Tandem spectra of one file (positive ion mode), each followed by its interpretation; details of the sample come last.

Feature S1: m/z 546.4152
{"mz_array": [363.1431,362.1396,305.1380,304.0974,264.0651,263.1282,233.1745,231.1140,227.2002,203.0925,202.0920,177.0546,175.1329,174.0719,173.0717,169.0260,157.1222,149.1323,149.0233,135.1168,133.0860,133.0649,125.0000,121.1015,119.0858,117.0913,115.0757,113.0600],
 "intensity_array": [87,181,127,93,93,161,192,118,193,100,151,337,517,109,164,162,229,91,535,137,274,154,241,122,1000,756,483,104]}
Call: Small ions: 135.1168 C10H15+, 121.1015 C9H13+, 119.0858 C9H11+, 117.0913 C6H13O2+, 115.0757 C6H11O2+, 113.0600 C6H9O2+. RT = 2001 s

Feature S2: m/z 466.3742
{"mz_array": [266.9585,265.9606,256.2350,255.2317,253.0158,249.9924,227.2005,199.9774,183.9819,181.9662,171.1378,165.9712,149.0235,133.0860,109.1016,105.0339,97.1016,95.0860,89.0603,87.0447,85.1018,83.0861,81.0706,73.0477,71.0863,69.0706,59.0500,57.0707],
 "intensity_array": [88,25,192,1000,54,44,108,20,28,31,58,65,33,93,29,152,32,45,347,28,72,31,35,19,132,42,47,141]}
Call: Small ions: 89.0603 C4H9O2+, 85.1018 C6H13+, 71.0863 C5H11+, 57.0707 C4H9+. Possible markers: 89.0603 (polyethylene glycol unit). RT = 1999 s

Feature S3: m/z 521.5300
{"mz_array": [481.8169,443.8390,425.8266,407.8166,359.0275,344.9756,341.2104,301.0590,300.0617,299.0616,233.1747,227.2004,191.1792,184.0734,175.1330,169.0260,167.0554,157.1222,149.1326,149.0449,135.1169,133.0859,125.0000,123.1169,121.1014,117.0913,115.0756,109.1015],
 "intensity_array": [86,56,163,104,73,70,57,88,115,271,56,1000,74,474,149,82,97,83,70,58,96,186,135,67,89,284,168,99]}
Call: Small ions: 149.1326 C11H17+, 135.1169 C10H15+, 123.1169 C9H15+, 121.1014 C9H13+, 117.0913 C6H13O2+, 115.0756 C6H11O2+, 109.1015 C8H13+. RT = 2003 s

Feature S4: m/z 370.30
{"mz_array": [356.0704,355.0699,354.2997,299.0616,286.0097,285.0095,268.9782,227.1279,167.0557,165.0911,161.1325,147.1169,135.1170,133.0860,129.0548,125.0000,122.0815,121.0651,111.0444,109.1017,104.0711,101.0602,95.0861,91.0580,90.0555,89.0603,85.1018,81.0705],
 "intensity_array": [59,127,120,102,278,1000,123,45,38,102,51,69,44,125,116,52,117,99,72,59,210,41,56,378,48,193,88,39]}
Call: Small ions: 147.1169 C11H15+, 122.0815 C4H12NO3+, 121.0651 C8H9O+, 111.0444 C6H7O2+, 109.1017 C8H13+, 104.0711 C4H10NO2+, 95.0861 C7H11+, 89.0603 C4H9O2+, 85.1018 C6H13+. Possible markers: 89.0603 (polyethylene glycol unit). RT = 1997 s

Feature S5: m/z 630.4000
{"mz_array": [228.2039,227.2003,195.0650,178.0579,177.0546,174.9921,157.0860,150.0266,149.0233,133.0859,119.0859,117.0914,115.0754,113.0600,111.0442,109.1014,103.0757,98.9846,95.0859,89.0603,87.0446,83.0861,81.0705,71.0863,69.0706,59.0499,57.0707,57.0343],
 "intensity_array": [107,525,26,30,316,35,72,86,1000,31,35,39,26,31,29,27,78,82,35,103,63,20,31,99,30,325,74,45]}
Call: Small ions: 103.0757 C5H11O2+, 89.0603 C4H9O2+, 87.0446 C4H7O2+, 71.0863 C5H11+, 59.0499 C3H7O+, 57.0707 C4H9+. RT = 1997 s

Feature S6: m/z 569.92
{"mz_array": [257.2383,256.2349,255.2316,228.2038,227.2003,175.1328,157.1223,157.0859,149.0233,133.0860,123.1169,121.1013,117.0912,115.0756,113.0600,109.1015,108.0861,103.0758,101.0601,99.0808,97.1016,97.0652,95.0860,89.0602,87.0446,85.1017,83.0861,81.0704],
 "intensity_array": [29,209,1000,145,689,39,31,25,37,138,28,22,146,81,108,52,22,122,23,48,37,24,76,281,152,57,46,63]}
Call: Small ions: 115.0756 C6H11O2+, 113.0600 C6H9O2+, 109.1015 C8H13+, 103.0758 C5H11O2+, 95.0860 C7H11+, 89.0602 C4H9O2+, 87.0446 C4H7O2+, 85.1017 C6H13+, 81.0704 C6H9+. Possible markers: 89.0602 (polyethylene glycol unit). RT = 1999 s

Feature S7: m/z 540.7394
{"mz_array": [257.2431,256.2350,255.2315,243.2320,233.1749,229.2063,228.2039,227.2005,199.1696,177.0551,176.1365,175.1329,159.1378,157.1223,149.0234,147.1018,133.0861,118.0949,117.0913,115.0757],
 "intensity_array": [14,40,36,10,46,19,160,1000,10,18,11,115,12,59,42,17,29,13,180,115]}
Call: Small ions: 117.0913 C6H13O2+, 115.0757 C6H11O2+. RT = 1999 s

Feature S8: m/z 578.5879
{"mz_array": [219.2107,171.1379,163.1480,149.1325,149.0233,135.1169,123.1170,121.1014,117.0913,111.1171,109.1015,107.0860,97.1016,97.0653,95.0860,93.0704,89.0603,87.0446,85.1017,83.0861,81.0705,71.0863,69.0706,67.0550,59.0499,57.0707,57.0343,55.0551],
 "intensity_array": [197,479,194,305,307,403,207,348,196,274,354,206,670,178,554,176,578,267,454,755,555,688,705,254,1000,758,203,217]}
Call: Small ions: 149.1325 C11H17+, 135.1169 C10H15+, 123.1170 C9H15+, 121.1014 C9H13+, 117.0913 C6H13O2+, 111.1171 C8H15+, 109.1015 C8H13+, 107.0860 C8H11+, 97.1016 C7H13+, 97.0653 C6H9O+, 95.0860 C7H11+, 93.0704 C7H9+, 89.0603 C4H9O2+, 87.0446 C4H7O2+, 85.1017 C6H13+, 83.0861 C6H11+, 81.0705 C6H9+, 71.0863 C5H11+, 69.0706 C5H9+, 67.0550 C5H7+, 59.0499 C3H7O+, 57.0707 C4H9+, 57.0343 C3H5O+, 55.0551 C4H7+. Possible markers: 89.0603 (polyethylene glycol unit). RT = 2003 s

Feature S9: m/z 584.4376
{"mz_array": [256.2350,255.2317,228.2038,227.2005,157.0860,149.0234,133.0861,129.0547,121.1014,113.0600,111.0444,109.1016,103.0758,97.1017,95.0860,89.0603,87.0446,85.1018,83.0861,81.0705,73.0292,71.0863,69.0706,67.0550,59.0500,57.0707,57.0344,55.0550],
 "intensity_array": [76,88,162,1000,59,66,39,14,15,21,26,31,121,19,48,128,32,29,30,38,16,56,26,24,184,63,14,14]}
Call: Small ions: 103.0758 C5H11O2+, 89.0603 C4H9O2+, 71.0863 C5H11+, 59.0500 C3H7O+, 57.0707 C4H9+. RT = 1999 s

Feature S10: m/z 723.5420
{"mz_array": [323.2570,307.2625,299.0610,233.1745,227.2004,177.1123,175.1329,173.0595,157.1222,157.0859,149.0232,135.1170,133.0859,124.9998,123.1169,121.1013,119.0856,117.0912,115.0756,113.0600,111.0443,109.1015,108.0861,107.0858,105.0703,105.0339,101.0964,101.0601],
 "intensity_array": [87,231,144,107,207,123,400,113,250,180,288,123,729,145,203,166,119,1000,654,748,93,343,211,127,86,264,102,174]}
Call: Small ions: 135.1170 C10H15+, 123.1169 C9H15+, 121.1013 C9H13+, 119.0856 C9H11+, 115.0756 C6H11O2+, 113.0600 C6H9O2+, 111.0443 C6H7O2+, 109.1015 C8H13+, 107.0858 C8H11+, 105.0703 C8H9+, 101.0964 C6H13O+, 101.0601 C5H9O2+. RT = 2001 s

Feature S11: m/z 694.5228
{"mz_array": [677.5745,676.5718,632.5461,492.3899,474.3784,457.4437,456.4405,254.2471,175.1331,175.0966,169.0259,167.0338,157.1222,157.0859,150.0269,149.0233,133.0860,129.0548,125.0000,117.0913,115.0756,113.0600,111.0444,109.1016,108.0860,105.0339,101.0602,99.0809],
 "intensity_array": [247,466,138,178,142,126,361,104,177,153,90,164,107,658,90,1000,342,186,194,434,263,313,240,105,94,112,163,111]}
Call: Small ions: 117.0913 C6H13O2+, 115.0756 C6H11O2+, 113.0600 C6H9O2+, 111.0444 C6H7O2+, 109.1016 C8H13+, 101.0602 C5H9O2+, 99.0809 C6H11O+. RT = 1997 s

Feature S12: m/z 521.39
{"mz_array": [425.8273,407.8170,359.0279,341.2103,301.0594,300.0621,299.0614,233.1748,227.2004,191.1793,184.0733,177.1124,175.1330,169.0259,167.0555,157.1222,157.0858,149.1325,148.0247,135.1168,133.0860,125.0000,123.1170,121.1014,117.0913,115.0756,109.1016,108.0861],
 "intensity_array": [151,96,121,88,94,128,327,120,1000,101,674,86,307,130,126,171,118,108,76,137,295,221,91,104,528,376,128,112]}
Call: Small ions: 149.1325 C11H17+, 135.1168 C10H15+, 123.1170 C9H15+, 121.1014 C9H13+, 117.0913 C6H13O2+, 115.0756 C6H11O2+, 109.1016 C8H13+. RT = 2000 s

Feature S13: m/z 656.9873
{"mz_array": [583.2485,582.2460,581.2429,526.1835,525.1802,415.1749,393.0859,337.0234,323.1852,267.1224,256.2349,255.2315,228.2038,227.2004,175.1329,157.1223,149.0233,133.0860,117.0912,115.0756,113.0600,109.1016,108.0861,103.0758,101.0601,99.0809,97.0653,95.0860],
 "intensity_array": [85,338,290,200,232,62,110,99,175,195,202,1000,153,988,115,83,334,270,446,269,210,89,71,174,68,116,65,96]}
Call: Small ions: 117.0912 C6H13O2+, 115.0756 C6H11O2+, 113.0600 C6H9O2+, 109.1016 C8H13+, 103.0758 C5H11O2+, 101.0601 C5H9O2+, 99.0809 C6H11O+, 97.0653 C6H9O+, 95.0860 C7H11+. RT = 2005 s

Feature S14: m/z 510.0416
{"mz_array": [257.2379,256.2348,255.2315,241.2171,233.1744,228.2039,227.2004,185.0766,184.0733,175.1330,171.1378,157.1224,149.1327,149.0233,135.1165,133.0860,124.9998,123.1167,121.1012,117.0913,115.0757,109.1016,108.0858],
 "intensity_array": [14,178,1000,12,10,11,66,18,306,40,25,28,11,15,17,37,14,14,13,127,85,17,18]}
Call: Small ions: 117.0913 C6H13O2+, 115.0757 C6H11O2+. RT = 2003 s

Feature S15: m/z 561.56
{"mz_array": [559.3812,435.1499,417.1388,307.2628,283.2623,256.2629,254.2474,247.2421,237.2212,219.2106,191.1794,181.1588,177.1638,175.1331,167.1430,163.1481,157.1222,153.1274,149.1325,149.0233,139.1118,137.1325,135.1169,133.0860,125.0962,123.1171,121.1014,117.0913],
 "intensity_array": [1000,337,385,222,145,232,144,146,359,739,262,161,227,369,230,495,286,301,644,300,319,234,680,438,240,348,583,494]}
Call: Small ions: 149.1325 C11H17+, 137.1325 C10H17+, 135.1169 C10H15+, 123.1171 C9H15+, 121.1014 C9H13+, 117.0913 C6H13O2+. RT = 2001 s

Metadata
Sample origin: Theonella swinhoei
Acquired on: Q Exactive
Preparation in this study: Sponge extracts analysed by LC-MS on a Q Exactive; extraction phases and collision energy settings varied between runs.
Dataset: Theonella swinhoei (white chemotype)
Accession: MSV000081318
